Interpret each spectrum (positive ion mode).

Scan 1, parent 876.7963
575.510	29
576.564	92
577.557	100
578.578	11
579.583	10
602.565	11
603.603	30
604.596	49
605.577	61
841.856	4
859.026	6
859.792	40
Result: Composition C55H104NO6+; not identified further. The selected precursor is its M+2 isotope peak. Observed at 27.8 min.

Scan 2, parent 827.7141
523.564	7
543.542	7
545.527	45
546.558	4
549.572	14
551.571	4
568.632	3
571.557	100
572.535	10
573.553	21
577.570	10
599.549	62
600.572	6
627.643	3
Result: Composition C51H96NaO6+; not identified further. A better scan would help confirm this. Much of the strong signal is not assigned to this ion. Observed at 27.8 min.

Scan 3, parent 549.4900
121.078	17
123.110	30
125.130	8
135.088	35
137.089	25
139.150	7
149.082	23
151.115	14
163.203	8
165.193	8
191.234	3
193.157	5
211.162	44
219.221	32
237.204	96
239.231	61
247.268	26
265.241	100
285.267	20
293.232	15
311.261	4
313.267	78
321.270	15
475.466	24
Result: Composition C35H65O4+; not identified further. A better scan would help confirm this. Much of the strong signal is not assigned to this ion. Observed at 27.9 min.

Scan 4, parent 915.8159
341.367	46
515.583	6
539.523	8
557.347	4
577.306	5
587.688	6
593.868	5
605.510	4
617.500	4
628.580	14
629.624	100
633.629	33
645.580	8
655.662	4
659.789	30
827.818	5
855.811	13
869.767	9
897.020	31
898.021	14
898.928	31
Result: Ion formula probably C57H107N2O6+. Another ion of the same compound would help confirm this. Estimated probability 0.72. Observed at 27.9 min.
Peak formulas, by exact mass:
  869.767 C56H101O6+ (CH6N2 lost)
  855.811 C56H105NO4+•
  645.580 C37H77N2O6+
  629.624 C38H81N2O4+
  539.523 C38H67O+

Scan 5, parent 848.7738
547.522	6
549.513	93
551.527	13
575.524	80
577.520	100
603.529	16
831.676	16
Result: Ion formula probably C53H102NO6+. Observed at 27.9 min.

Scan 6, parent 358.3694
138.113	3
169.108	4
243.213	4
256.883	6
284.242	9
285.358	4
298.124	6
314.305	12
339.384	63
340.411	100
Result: Ion formula probably C22H48NO2+. A better scan would help confirm this. Observed at 27.9 min.

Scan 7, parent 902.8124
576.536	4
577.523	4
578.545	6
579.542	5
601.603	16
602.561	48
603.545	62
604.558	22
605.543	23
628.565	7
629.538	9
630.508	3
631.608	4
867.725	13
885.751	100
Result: Composition C57H106NO6+; not identified further. The selected precursor is its M+2 isotope peak. Observed at 27.9 min.

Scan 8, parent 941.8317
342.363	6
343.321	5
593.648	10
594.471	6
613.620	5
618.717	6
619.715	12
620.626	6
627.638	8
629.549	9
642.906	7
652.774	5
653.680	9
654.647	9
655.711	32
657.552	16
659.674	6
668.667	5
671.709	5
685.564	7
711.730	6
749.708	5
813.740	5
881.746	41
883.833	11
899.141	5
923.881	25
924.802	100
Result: Ion formula probably C59H109N2O6+. Another ion of the same compound would help confirm this. Observed at 27.9 min.

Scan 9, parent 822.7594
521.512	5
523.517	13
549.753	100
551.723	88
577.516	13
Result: Ion formula probably C51H100NO6+. Observed at 27.9 min.

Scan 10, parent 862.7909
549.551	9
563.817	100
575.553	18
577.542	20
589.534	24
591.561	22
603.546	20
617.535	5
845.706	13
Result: Ion formula probably C54H104NO6+. A better scan would help confirm this. Much of the strong signal is not assigned to this ion. Observed at 28.0 min.

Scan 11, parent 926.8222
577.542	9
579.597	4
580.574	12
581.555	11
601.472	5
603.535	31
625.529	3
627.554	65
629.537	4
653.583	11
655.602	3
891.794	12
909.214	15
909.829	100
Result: Composition C59H108NO6+; not identified further. A better scan would help confirm this. Observed at 28.0 min.

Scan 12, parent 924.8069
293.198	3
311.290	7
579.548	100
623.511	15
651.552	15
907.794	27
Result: Ion formula probably C59H106NO6+. A better scan would help confirm this. Observed at 28.0 min.

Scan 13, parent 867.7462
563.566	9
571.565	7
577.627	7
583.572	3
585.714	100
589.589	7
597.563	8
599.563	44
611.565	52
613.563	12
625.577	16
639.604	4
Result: Composition C54H100NaO6+; not identified further. A better scan would help confirm this. Observed at 28.1 min.

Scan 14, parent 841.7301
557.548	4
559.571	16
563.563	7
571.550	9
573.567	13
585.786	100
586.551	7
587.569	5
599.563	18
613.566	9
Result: Composition C52H98NaO6+; not identified further. A better scan would help confirm this. Much of the strong signal is not assigned to this ion. Observed at 28.1 min.

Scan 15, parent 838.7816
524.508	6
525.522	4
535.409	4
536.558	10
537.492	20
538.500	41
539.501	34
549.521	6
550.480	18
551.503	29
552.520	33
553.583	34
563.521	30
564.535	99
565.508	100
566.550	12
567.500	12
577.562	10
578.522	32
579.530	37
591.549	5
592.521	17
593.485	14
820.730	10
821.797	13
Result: Ion formula probably C52H102NO6+. The selected precursor is its M+2 isotope peak. Observed at 28.1 min.

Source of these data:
Sample origin: Homo sapiens
Acquired on: LTQ Orbitrap Velos
Study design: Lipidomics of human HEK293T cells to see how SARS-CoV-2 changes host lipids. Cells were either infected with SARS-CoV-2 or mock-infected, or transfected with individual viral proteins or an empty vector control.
Sample metadata: material: cells; treatment: viral protein NSP5 plasmid; strain: HEK293T; time: 48 h
Project: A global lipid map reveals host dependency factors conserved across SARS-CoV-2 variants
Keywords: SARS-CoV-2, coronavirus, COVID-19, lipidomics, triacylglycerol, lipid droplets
